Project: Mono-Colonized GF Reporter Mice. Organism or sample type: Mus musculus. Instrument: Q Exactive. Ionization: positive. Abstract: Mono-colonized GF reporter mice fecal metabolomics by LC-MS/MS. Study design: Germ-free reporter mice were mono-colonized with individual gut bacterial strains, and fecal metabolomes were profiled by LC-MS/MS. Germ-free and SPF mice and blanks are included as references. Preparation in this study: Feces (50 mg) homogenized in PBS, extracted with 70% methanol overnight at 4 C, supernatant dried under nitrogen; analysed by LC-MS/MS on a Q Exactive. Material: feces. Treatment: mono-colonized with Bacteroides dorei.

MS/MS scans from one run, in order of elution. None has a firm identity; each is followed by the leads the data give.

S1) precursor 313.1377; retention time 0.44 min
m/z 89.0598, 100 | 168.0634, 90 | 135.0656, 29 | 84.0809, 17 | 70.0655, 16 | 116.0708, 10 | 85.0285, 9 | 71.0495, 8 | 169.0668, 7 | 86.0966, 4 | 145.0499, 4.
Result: Small ions: 116.0708 C5H10NO2+, 89.0598 C4H9O2+, 85.0285 C4H5O2+, 84.0809 C5H10N+, 71.0495 C4H7O+, 70.0655 C4H8N+. Often a marker: 89.0598 (polyethylene glycol unit), 84.0809 (lysine or pipecolate immonium), 70.0655 (proline immonium); isomers are possible. No confident formula. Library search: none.

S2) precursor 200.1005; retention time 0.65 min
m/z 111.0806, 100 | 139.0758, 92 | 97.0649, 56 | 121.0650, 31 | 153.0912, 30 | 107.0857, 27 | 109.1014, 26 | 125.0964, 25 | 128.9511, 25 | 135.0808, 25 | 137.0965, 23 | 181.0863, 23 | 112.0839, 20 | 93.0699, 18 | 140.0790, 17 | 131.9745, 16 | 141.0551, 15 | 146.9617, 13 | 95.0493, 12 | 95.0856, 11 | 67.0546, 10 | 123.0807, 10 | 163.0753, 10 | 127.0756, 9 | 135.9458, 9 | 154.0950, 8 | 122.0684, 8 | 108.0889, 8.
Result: Ion C10H15O4+, likely [M+H]+ of C10H14O4; structure open. The selected precursor is its M+1 isotope peak.

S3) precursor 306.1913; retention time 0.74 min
m/z 185.0813, 100 | 261.1599, 35 | 97.0650, 26 C6H9O+ | 84.0810, 20 | 130.0867, 17 | 86.0966, 16 | 243.1227, 15 C12H19O5+ (loss of C2H9NO) | 115.0757, 15 C6H11O2+ | 225.1127, 13 C12H17O4+ (loss of C2H11NO2) | 70.0654, 12 | 147.0807, 10 C10H11O+ | 136.0759, 10 | 179.1070, 9 C11H15O2+ | 261.1474, 9 | 60.0448, 9 | 197.7861, 9 | 139.0757, 8 C8H11O2+ | 271.9469, 8 | 111.0442, 8 C6H7O2+ | 106.9390, 8 | 210.8334, 8 | 123.0440, 8 C7H7O2+ | 80.9544, 7 | 69.0702, 7 C5H9+ | 137.1076, 7 | 54.9156, 6.
Result: Ion formula probably C14H28NO6+. This spectrum alone may not be enough to confirm it.

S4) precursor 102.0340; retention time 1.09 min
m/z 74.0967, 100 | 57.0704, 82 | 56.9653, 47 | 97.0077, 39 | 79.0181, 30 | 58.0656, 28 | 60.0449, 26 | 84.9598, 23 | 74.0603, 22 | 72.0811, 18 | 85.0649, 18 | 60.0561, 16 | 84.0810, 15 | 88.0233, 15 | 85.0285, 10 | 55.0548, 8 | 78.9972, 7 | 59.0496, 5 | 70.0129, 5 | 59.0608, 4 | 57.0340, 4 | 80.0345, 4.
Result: No confident formula. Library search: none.

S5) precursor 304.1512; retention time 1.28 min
m/z 86.0965, 100 C5H12N+ | 127.0505, 83 C5H7N2O2+ | 132.1023, 75 C6H14NO2+ | 185.0814, 39 C9H13O4+ | 173.0556, 35 C6H9N2O4+ | 127.0394, 26 C6H7O3+ | 145.0611, 25 C5H9N2O3+ | 225.1120, 21 | 90.9766, 21 | 101.0712, 18 C4H9N2O+ | 101.0599, 16 C5H9O2+ | 145.0499, 16 C6H9O4+ | 84.0810, 15 C5H10N+ | 97.0650, 12 C6H9O+ | 100.0756, 12 C5H10NO+ | 253.8808, 11 | 201.1236, 11 C9H17N2O3+ | 165.0913, 11 C10H13O2+ | 197.8920, 10 | 111.0443, 10 C6H7O2+ | 111.1171, 10 C8H15+ | 123.0809, 10 | 167.0704, 10 C9H11O3+ | 169.0858, 9 C9H13O3+ | 83.0494, 9 C5H7O+ | 69.0704, 9 C5H9+ | 226.8936, 9 | 91.8902, 8.
Result: Ion C12H22N3O6+, likely [M+H]+ of C12H21N3O6; structure open.
Structure candidates for C12H21N3O6 [M+H]+, most likely first: Asp-Gly-Leu, CC(C)CC(NC(=O)CNC(=O)C(N)CC(=O)O)C(=O)O (13%) | Asp-Gly-Ile, CCC(C)C(NC(=O)CNC(=O)C(N)CC(=O)O)C(=O)O (11%) | Gly-Asp-Leu, CC(C)CC(NC(=O)C(CC(=O)O)NC(=O)CN)C(=O)O (9%) | Gly-Asp-Ile, CCC(C)C(NC(=O)C(CC(=O)O)NC(=O)CN)C(=O)O (6%) | none of these (61%)

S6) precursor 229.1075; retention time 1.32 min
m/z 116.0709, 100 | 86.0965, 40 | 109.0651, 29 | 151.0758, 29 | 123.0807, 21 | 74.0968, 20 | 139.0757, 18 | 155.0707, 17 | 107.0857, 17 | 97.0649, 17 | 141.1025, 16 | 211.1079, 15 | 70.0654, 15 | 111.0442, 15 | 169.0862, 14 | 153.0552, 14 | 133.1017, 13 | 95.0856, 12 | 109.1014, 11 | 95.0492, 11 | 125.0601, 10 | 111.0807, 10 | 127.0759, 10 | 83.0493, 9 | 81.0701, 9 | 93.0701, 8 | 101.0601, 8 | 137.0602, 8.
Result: Neutral losses: C2H4O2 to 169.0862, C5H8O4 to 97.0649. Small ions: 155.0707 C8H11O3+, 153.0552 C8H9O3+, 127.0759 C7H11O2+, 125.0601 C7H9O2+, 111.0807 C7H11O+, 111.0442 C6H7O2+, 109.1014 C8H13+, 109.0651 C7H9O+, 107.0857 C8H11+, 101.0601 C5H9O2+, 97.0649 C6H9O+, 95.0856 C7H11+, 95.0492 C6H7O+, 93.0701 C7H9+, 86.0965 C5H12N+, 83.0493 C5H7O+, 81.0701 C6H9+, 74.0968 C4H12N+, 70.0654 C4H8N+. Often a marker: 86.0965 (leucine or isoleucine immonium); isomers are possible. No confident formula. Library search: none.

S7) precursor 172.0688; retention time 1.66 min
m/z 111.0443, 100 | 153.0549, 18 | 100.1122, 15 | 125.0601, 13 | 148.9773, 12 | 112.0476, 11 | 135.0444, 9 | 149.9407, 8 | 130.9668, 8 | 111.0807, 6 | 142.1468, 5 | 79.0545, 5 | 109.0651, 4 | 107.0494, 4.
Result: Ion C8H11O4+, likely [M+H]+ of C8H10O4; structure open. The selected precursor is its M+1 isotope peak.

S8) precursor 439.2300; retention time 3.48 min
m/z 439.2306, 100 precursor | 97.0649, 96 C6H9O+ | 195.0999, 74 C9H16NaO3+ | 123.0807, 74 | 123.0418, 64 C5H8NaO2+ | 177.0551, 60 C10H9O3+ | 325.1626, 59 C15H26NaO6+ | 99.0441, 55 C5H7O2+ | 101.0599, 50 C5H9O2+ | 181.0838, 45 C8H14NaO3+ | 267.1208, 45 C12H20NaO5+ | 95.0855, 43 C7H11+ | 113.0598, 38 C6H9O2+ | 115.0755, 35 C6H11O2+ | 137.0575, 35 C6H10NaO2+ | 59.0497, 30 C3H7O+ | 55.0548, 28 C4H7+ | 209.0784, 27 C9H14NaO4+ | 121.1013, 25 | 111.0806, 23 C7H11O+ | 265.1551, 22 | 179.1050, 20 C9H16NaO2+ | 137.0966, 19 | 99.0806, 18 C6H11O+ | 251.1618, 18 C13H24NaO3+ | 109.0650, 17 C7H9O+ | 251.1260, 16 C12H20NaO4+ | 85.0285, 16 C4H5O2+.
Result: Ion C21H36NaO8+, likely [M+Na]+ of C21H36O8; structure open. Another ion of the same compound would help confirm this.

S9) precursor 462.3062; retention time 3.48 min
m/z 97.0649, 100 C6H9O+ | 123.0807, 67 | 99.0442, 59 C5H7O2+ | 169.0861, 52 C9H13O3+ | 101.0599, 51 C5H9O2+ | 115.0756, 38 C6H11O2+ | 109.0650, 34 C7H9O+ | 95.0856, 32 C7H11+ | 113.0598, 30 C6H9O2+ | 111.0807, 26 C7H11O+ | 137.0964, 25 | 121.1015, 21 | 125.0601, 20 C7H9O2+ | 107.0857, 18 C8H11+ | 141.0914, 17 C8H13O2+ | 157.0862, 16 C8H13O3+ | 111.0442, 15 C6H7O2+ | 55.0548, 15 C4H7+ | 139.0759, 15 C8H11O2+ | 99.0805, 14 C6H11O+ | 59.0496, 13 C3H7O+ | 74.0966, 12 | 153.0911, 12 C9H13O2+ | 93.0700, 12 C7H9+ | 109.1013, 12 C8H13+ | 127.0755, 11 C7H11O2+ | 81.0701, 10 C6H9+ | 181.1228, 10 C11H17O2+.
Result: Ion formula probably C23H44NO8+.

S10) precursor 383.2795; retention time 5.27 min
m/z 109.1014, 100 C8H13+ | 137.0966, 56 | 123.0807, 50 | 69.0702, 50 C5H9+ | 95.0856, 49 C7H11+ | 121.1015, 47 | 83.0857, 40 C6H11+ | 97.0649, 38 C6H9O+ | 111.0806, 37 C7H11O+ | 123.1172, 37 C9H15+ | 347.2583, 36 C22H35O3+ (loss of 2 H2O) | 149.1328, 35 C11H17+ | 113.0598, 33 C6H9O2+ | 107.0856, 32 C8H11+ | 155.1069, 29 C9H15O2+ | 151.1120, 28 C10H15O+ | 319.2636, 27 C21H35O2+ (loss of CH2O2 + H2O) | 111.1170, 26 C8H15+ | 81.0701, 24 C6H9+ | 329.2473, 24 C22H33O2+ (loss of 3 H2O) | 111.0443, 23 C6H7O2+ | 135.1172, 21 C10H15+ | 125.0965, 20 C8H13O+ | 99.0442, 20 C5H7O2+ | 93.0700, 17 C7H9+ | 151.1483, 17 C11H19+ | 161.1326, 17 C12H17+ | 67.0546, 16 C5H7+.
Result: Ion C22H39O5+, likely [M+H]+ of C22H38O5; structure open.

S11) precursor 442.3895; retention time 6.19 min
m/z 90.9767, 100 | 109.1015, 53 C8H13+ | 123.1171, 39 C9H15+ | 95.0857, 32 C7H11+ | 123.0808, 20 | 158.9644, 20 | 151.1487, 15 C11H19+ | 69.0703, 15 C5H9+ | 137.1330, 15 C10H17+ | 83.0858, 13 C6H11+ | 91.8904, 12 | 121.1016, 11 | 125.0967, 11 C8H13O+ | 91.8879, 10 | 99.0441, 10 C5H7O2+ | 109.0653, 9 C7H9O+ | 97.1012, 9 C7H13+ | 81.0702, 9 C6H9+ | 149.1328, 9 C11H17+ | 111.1171, 9 C8H15+ | 226.9521, 9 | 418.4041, 8 | 430.2485, 8 | 327.9098, 8 | 155.1071, 8 C9H15O2+ | 339.2930, 8 | 222.1393, 7 | 97.0649, 7 C6H9O+.
Result: Ion C26H52NO4+, likely [M+NH4]+ of C26H48O4; structure open.

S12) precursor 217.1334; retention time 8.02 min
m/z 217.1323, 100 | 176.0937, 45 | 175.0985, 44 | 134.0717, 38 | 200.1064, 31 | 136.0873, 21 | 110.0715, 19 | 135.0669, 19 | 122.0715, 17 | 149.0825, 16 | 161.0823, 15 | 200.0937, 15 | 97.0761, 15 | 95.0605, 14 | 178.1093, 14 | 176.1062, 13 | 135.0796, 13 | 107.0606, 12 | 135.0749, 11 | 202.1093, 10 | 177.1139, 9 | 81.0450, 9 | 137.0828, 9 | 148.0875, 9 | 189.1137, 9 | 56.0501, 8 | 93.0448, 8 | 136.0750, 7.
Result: Neutral losses: NH3 to 200.1064. Small ions: 149.0825 C7H9N4+, 107.0606 C6H7N2+, 97.0761 C5H9N2+, 95.0605 C5H7N2+, 93.0448 C5H5N2+, 81.0450 C4H5N2+, 56.0501 C3H6N+. No confident formula. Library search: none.
